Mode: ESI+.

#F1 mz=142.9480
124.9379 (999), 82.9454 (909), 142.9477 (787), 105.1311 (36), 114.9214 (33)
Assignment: Reads as inorganic or metal-containing ion. Estimated probability 0.65.

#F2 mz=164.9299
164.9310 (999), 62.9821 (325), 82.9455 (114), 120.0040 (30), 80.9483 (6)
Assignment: Reads as inorganic or metal-containing ion. A better scan would help confirm this. Estimated probability 0.78.

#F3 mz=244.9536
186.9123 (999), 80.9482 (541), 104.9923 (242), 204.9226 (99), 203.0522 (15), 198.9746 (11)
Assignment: Reads as inorganic or metal-containing ion. Estimated probability 0.80.

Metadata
Organism listed for the study: Rattus norvegicus
Acquired on: Thermo Q Exactive HF-X Orbitrap
Method: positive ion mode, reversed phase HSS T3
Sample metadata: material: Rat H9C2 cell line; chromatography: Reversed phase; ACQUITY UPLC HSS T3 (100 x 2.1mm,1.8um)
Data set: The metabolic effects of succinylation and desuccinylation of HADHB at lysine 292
